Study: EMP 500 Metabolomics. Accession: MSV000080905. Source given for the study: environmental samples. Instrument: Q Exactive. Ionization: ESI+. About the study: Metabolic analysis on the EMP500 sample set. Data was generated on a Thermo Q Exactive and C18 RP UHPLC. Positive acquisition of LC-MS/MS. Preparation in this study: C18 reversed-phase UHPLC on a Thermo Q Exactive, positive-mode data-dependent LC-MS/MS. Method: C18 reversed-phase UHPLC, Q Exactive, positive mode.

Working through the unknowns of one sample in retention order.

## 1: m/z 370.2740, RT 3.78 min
121.0648|100 <C8H9O+>
89.0597|35
147.0804|27 <C10H11O+>
370.2737|26 <C24H36NO2+ (precursor)>
335.2369|24 <C24H31O+>
353.2469|23 <C24H33O2+>
95.0855|22 <C7H11+>
222.1124|21
161.0962|17 <C11H13O+>
121.1011|17 <C9H13+>
175.1083|16
112.0756|16 <C6H10NO+>
81.0700|16 <C6H9+>
59.0608|16
133.0858|15
109.1012|15 <C8H13+>
168.1017|15 <C9H14NO2+>
173.0961|14 <C12H13O+>
201.1635|14 <C15H21+>
135.0804|12 <C9H11O+>
100.0755|12 <C5H10NO+>
135.1164|12 <C10H15+>
ID: Likely formula C24H35NO2 ([M+H]+, ion C24H36NO2+).
Candidates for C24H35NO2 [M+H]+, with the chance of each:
CC(CCC(N)=O)C1CCC2C3CCC4=CC(=O)C=CC4(C)C3CCC12C (in silico): 0.19
something else: 0.81

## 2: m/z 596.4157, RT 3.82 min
253.1794|100 <C15H25O3+>
97.0648|88 <C6H9O+>
151.1118|65 <C10H15O+>
175.1118|60 <C12H15O+>
149.0962|51 <C10H13O+>
271.1889|45 <C15H27O4+>
351.2536|41 <C21H35O4+>
207.1381|41 <C13H19O2+>
235.1693|40 <C15H23O2+>
325.2374|36 <C19H33O4+>
251.1640|35 <C15H23O3+>
209.1535|34 <C13H21O2+>
233.1537|31 <C15H21O2+>
281.2111|25 <C17H29O3+>
133.1011|25 <C10H13+>
307.2258|25 <C19H31O3+>
191.1430|23 <C13H19O+>
137.0961|23 <C9H13O+>
269.1736|23 <C15H25O4+>
217.1592|22 <C15H21O+>
225.1478|21 <C13H21O3+>
121.0649|20 <C8H9O+>
ID: Tentative composition C33H58NO8+.

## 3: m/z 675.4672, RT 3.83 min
293.2105|100 <C18H29O3+>
275.2000|58 <C18H27O2+>
311.2209|50 <C18H31O4+>
257.1897|9 <C18H25O+>
81.0700|8 <C6H9+>
265.2158|8 <C17H29O2+>
294.2137|7
121.1011|7 <C9H13+>
167.1066|7 <C10H15O2+>
153.0910|7 <C9H13O2+>
133.1011|6 <C10H13+>
95.0854|6 <C7H11+>
109.1012|6 <C8H13+>
147.1169|5 <C11H15+>
67.0546|5 <C5H7+>
173.1170|5 <C9H17O3+>
276.2036|5
149.0962|5 <C10H13O+>
312.2242|4
247.2056|4 <C17H27O+>
107.0855|4 <C8H11+>
239.1791|4 <C18H23+>
ID: Tentative composition C36H67O11+. This ion alone may not settle the call.

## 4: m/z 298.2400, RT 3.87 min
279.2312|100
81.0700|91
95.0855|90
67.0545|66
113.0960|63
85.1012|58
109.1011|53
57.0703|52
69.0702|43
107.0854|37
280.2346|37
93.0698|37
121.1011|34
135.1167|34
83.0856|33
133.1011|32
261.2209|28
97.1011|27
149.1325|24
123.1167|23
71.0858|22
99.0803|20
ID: Low-mass fragments fit 97.1011 C7H13+, 95.0855 C7H11+, 93.0698 C7H9+, 85.1012 C6H13+, 83.0856 C6H11+, 81.0700 C6H9+, 71.0858 C5H11+, 69.0702 C5H9+, 67.0545 C5H7+, 57.0703 C4H9+.

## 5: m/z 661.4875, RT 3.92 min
279.2314|100 <C18H31O2+>
293.2105|87 <C18H29O3+>
297.2416|53 <C18H33O3+>
275.1999|49 <C18H27O2+>
311.2207|40 <C18H31O4+>
81.0700|37 <C6H9+>
95.0855|37 <C7H11+>
109.1012|30 <C8H13+>
261.2209|26 <C18H29O+>
67.0545|23 <C5H7+>
121.1012|19 <C9H13+>
135.1166|15 <C10H15+>
123.1168|14 <C9H15+>
147.1166|13 <C11H15+>
243.2103|13 <C18H27+>
133.1010|12 <C10H13+>
107.0855|11 <C8H11+>
161.1329|11 <C12H17+>
294.2139|10
83.0856|9 <C6H11+>
153.0909|9 <C9H13O2+>
137.1329|9 <C10H17+>
ID: Tentative composition C36H69O10+. This ion alone may not settle the call.

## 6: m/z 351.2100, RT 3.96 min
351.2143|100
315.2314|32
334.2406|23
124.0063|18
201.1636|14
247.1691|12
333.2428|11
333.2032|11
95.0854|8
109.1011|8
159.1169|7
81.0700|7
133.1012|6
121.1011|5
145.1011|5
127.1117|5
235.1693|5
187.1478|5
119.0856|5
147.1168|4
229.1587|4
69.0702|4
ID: Low-mass fragments fit 159.1169 C12H15+, 147.1168 C11H15+, 145.1011 C11H13+, 133.1012 C10H13+, 121.1011 C9H13+, 119.0856 C9H11+, 109.1011 C8H13+, 95.0854 C7H11+, 81.0700 C6H9+, 69.0702 C5H9+.

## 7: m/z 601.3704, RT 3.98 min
409.2559|100
393.2611|90
601.3686|70 <C33H54NaO8+ (precursor)>
365.2300|50
394.2651|12
410.2580|9
557.3518|8
95.0854|8 <C7H11+>
81.0700|8 <C6H9+>
109.1009|7 <C8H13+>
237.1847|7 <C15H25O2+>
135.1164|7 <C10H15+>
366.2323|7
121.1010|6 <C9H13+>
175.1113|6 <C12H15O+>
93.0698|6 <C7H9+>
107.0853|5 <C8H11+>
277.2150|5
105.0698|5 <C8H9+>
67.0544|5 <C5H7+>
69.0702|5 <C5H9+>
ID: Tentative composition C33H54NaO8+.

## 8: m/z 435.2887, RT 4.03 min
135.0803|100 <C9H11O+>
157.1012|89 <C12H13+>
223.1482|82 <C17H19+>
435.2921|78 <C29H39O3+ (precursor)>
69.0701|60 <C5H9+>
173.0962|57 <C12H13O+>
241.1587|56 <C17H21O+>
169.1011|48 <C13H13+>
312.2528|47
95.0855|44 <C7H11+>
213.1641|42 <C16H21+>
81.0699|42 <C6H9+>
88.0394|41
145.1010|41 <C11H13+>
175.1117|39 <C12H15O+>
199.1484|38 <C15H19+>
83.0492|37 <C5H7O+>
159.1170|36 <C12H15+>
417.3024|34
109.1012|32 <C8H13+>
83.0857|29 <C6H11+>
143.0856|28 <C11H11+>
ID: Tentative composition C29H39O3+.

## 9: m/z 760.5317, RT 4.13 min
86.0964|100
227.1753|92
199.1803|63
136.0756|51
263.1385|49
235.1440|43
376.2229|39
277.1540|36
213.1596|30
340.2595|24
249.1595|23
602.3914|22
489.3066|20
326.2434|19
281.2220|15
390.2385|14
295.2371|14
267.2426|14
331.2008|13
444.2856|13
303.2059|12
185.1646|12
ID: Low-mass fragments fit 86.0964 C5H12N+.

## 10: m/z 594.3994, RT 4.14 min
267.1587|100 <C15H23O4+>
209.1172|67 <C12H17O3+>
249.1479|37 <C15H21O3+>
285.1693|34 <C15H25O5+>
231.1374|25 <C15H19O2+>
151.1119|22 <C10H15O+>
203.1435|18 <C14H19O+>
133.1014|15 <C10H13+>
175.1122|15 <C12H15O+>
367.2482|14 <C21H35O5+>
161.1329|14 <C12H17+>
83.0858|11 <C6H11+>
97.0647|10 <C6H9O+>
221.1536|10 <C14H21O2+>
111.0443|7 <C6H7O2+>
95.0855|7 <C7H11+>
121.1011|6 <C9H13+>
293.2102|6 <C18H29O3+>
189.1269|6 <C13H17O+>
123.1169|5 <C9H15+>
95.0489|5 <C6H7O+>
81.0702|5 <C6H9+>
ID: Likely formula C33H52O8 ([M+NH4]+, ion C33H56NO8+).
Candidates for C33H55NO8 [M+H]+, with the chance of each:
Discodermolide, C=CC=CC(C)C(OC(N)=O)C(C)C(O)C(C)CC(C)=CC(C)C(O)C(C)C=CC(O)CC1OC(=O)C(C)C(O)C1C: 0.10
something else: 0.90

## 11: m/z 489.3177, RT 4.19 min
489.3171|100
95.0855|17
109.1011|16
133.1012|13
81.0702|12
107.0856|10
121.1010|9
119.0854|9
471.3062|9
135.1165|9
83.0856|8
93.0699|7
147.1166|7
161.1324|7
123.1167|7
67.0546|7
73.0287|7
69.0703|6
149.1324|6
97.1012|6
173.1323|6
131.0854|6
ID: Losses from the precursor: H2O to 471.3062. Candidate ion formulas, none certain: C29H45O6+ 0.65; C24H45N2O8+ 0.17; C27H46NaO6+ 0.12. If C29H45O6+: peaks explained: 173.1323 C13H17+, 161.1324 C12H17+, 149.1324 C11H17+, 147.1166 C11H15+, 135.1165 C10H15+, 133.1012 C10H13+, 131.0854 C10H11+, 123.1167 C9H15+, 121.1010 C9H13+, 119.0854 C9H11+, 109.1011 C8H13+, 107.0856 C8H11+, 97.1012 C7H13+, 95.0855 C7H11+, 93.0699 C7H9+, 83.0856 C6H11+, 81.0702 C6H9+, 73.0287 C3H5O2+, 69.0703 C5H9+, 67.0546 C5H7+.

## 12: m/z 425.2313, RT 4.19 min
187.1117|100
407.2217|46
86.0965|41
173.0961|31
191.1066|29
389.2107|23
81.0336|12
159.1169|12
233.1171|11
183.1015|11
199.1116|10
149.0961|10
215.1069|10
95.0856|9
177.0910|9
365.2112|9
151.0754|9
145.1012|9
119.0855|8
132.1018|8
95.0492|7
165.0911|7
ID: Losses from the precursor: H2O to 407.2217, 2 H2O to 389.2107. Low-mass fragments fit 159.1169 C12H15+, 145.1012 C11H13+, 119.0855 C9H11+, 95.0856 C7H11+, 86.0965 C5H12N+, 81.0336 C5H5O+. Candidate ion formulas, none certain: C18H37N2O7S+ 0.12.

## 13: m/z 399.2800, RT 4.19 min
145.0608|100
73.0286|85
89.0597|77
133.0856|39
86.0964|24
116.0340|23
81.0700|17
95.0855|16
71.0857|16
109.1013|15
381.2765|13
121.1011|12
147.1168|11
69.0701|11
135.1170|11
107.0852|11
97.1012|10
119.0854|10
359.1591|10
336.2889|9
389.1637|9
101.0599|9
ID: Low-mass fragments fit 147.1168 C11H15+, 145.0608 C5H9N2O3+, 135.1170 C10H15+, 121.1011 C9H13+, 119.0854 C9H11+, 116.0340 C4H6NO3+, 109.1013 C8H13+, 107.0852 C8H11+, 101.0599 C5H9O2+, 97.1012 C7H13+, 95.0855 C7H11+, 89.0597 C4H9O2+, 86.0964 C5H12N+, 81.0700 C6H9+, 73.0286 C3H5O2+, 71.0857 C5H11+, 69.0701 C5H9+.

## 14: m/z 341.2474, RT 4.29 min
135.1168|100 <C10H15+>
121.0648|70 <C8H9O+>
269.1896|31 <C19H25O+>
323.1985|22
173.0960|16 <C12H13O+>
147.0804|9 <C10H11O+>
147.1168|9 <C11H15+>
149.1324|8 <C11H17+>
135.0805|8 <C9H11O+>
95.0855|8 <C7H11+>
81.0700|7 <C6H9+>
187.1118|6 <C13H15O+>
161.1324|6 <C12H17+>
107.0854|6 <C8H11+>
109.1011|5 <C8H13+>
133.0648|5 <C9H9O+>
159.0805|5 <C11H11O+>
93.0698|5 <C7H9+>
136.1203|5
121.1010|5 <C9H13+>
76.0395|4
341.2480|4 <C23H33O2+ (precursor)>
ID: Likely formula C23H32O2 ([M+H]+, ion C23H33O2+).
Candidates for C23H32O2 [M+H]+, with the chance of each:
CC(=O)C(C)C1CCC2C3CCC4=CC(=O)C=CC4(C)C3CCC12C (in silico): 0.10
CCCC(=O)C1CCC2C3CCC4=CC(=O)C=CC4(C)C3CCC12C: 0.03
something else: 0.87

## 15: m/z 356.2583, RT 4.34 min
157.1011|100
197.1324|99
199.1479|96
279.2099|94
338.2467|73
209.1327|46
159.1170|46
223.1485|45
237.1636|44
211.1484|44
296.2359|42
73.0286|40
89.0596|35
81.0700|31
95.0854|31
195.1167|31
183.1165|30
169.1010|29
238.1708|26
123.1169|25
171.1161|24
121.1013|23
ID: Low-mass fragments fit 171.1161 C13H15+, 169.1010 C13H13+, 159.1170 C12H15+, 157.1011 C12H13+, 123.1169 C9H15+, 121.1013 C9H13+, 95.0854 C7H11+, 89.0596 C4H9O2+, 81.0700 C6H9+, 73.0286 C3H5O2+.

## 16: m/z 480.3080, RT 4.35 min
480.3113|100 <C23H47NO7P+ (precursor)>
308.2940|37 <C20H38NO+>
121.0648|24 <C8H9O+>
95.0855|10 <C7H11+>
109.1012|9 <C8H13+>
308.2214|9
81.0700|8 <C6H9+>
125.0960|7 <C8H13O+>
462.3165|7
147.0807|6 <C10H11O+>
69.0701|6 <C5H9+>
172.1334|6 <C9H18NO2+>
310.2377|6 <C18H32NO3+>
154.1224|5 <C9H16NO+>
97.1011|5 <C7H13+>
382.2579|5
83.0855|5 <C6H11+>
107.0855|5 <C8H11+>
139.1117|4 <C9H15O+>
93.0699|4 <C7H9+>
292.2255|4
192.1383|4 <C12H18NO+>
ID: Tentative composition C23H47NO7P+.
Candidates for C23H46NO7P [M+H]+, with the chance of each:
GP-NAE 18:1, CCCCCCCCC=CCCCCCCCC(=O)NCCOP(=O)(O)OCC(O)CO: 0.38
something else: 0.62

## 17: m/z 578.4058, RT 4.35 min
97.0648|100 <C6H9O+>
253.1795|53 <C15H25O3+>
191.1066|44 <C12H15O2+>
235.1692|33 <C15H23O2+>
121.0648|17 <C8H9O+>
209.1537|11 <C13H21O2+>
217.1585|9 <C15H21O+>
133.1011|8 <C10H13+>
177.1272|8 <C12H17O+>
151.1116|7 <C10H15O+>
191.1428|6 <C13H19O+>
107.0856|6 <C8H11+>
135.1167|6 <C10H15+>
95.0856|6 <C7H11+>
173.1324|6 <C13H17+>
109.1011|5 <C8H13+>
525.3577|5 <C33H49O5+>
137.0962|5 <C9H13O+>
153.1275|5 <C10H17O+>
193.1586|5 <C13H21O+>
254.1827|5
93.0697|5 <C7H9+>
ID: Tentative composition C33H56NO7+.

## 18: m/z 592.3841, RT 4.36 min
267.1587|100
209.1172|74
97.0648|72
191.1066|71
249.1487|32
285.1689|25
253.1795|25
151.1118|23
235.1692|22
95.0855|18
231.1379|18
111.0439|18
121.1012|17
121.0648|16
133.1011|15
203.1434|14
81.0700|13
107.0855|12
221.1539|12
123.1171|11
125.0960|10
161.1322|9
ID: Candidate ion formulas, none certain: C33H54NO8+ 0.56. If C33H54NO8+: fragments: 285.1689 C15H25O5+, 267.1587 C15H23O4+, 253.1795 C15H25O3+, 249.1487 C15H21O3+, 235.1692 C15H23O2+, 231.1379 C15H19O2+, 221.1539 C14H21O2+, 209.1172 C12H17O3+, 203.1434 C14H19O+, 191.1066 C12H15O2+, 161.1322 C12H17+, 151.1118 C10H15O+, 133.1011 C10H13+, 125.0960 C8H13O+, 123.1171 C9H15+, 121.1012 C9H13+, 121.0648 C8H9O+, 111.0439 C6H7O2+, 107.0855 C8H11+, 97.0648 C6H9O+, 95.0855 C7H11+, 81.0700 C6H9+.

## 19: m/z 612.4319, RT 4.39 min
93.0546|100 <C3H9O3+>
95.0855|80 <C7H11+>
75.0443|74 <C3H7O2+>
97.1011|69 <C7H13+>
85.0285|64 <C4H5O2+>
91.0390|64 <C3H7O3+>
163.0602|59 <C6H11O5+>
81.0700|57 <C6H9+>
109.1011|51 <C8H13+>
57.0340|47 <C3H5O+>
145.0494|43 <C6H9O4+>
83.0856|42 <C6H11+>
111.1168|37 <C8H15+>
127.0389|36 <C6H7O3+>
123.1168|35 <C9H15+>
97.0284|34 <C5H5O2+>
61.0287|29 <C2H5O2+>
249.2575|28 <C18H33+>
67.0545|25 <C5H7+>
69.0702|25 <C5H9+>
267.2674|22 <C18H35O+>
137.1324|18 <C10H17+>
ID: Likely formula C30H58O11 ([M+NH4]+, ion C30H62NO11+).

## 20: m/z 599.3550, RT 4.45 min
407.2405|100
599.3550|43 <C33H52NaO8+ (precursor)>
408.2448|11
377.2652|7 <C21H38NaO4+>
295.2266|4 <C18H31O3+>
393.2619|4
138.0549|3
345.2388|3
ID: Tentative composition C33H52NaO8+.

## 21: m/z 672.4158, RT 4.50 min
93.0546|100 <C3H9O3+>
75.0443|76 <C3H7O2+>
57.0339|52 <C3H5O+>
317.3046|50 <C19H41O3+>
71.0858|30 <C5H11+>
85.1013|21 <C6H13+>
57.0703|20 <C4H9+>
374.2269|17
318.3084|6
447.3466|6 <C28H47O4+>
95.0855|6 <C7H11+>
109.1011|5 <C8H13+>
141.0183|5 <C6H5O4+>
81.0699|5 <C6H9+>
293.2104|5 <C18H29O3+>
83.0855|4
97.1012|4
69.0702|4
120.0031|4
133.1010|3
107.0852|3
448.3485|3
ID: Tentative composition C31H62NO14+.

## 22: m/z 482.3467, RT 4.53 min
310.2370|100 <C18H32NO3+>
93.0546|13 <C3H9O3+>
75.0443|11 <C3H7O2+>
311.2408|8
292.2261|7 <C18H30NO2+>
57.0340|7 <C3H5O+>
95.0855|6 <C7H11+>
71.0857|6 <C5H11+>
81.0700|6 <C6H9+>
482.3495|6 <C27H48NO6+ (precursor)>
109.1011|5 <C8H13+>
57.0703|5 <C4H9+>
154.1225|4 <C9H16NO+>
133.1008|4
151.1119|4
147.1169|4
274.2156|4
121.1012|4
67.0545|4
93.0700|4
107.0855|4
85.1012|3
ID: Tentative composition C27H48NO6+. This scan alone may not settle the call.
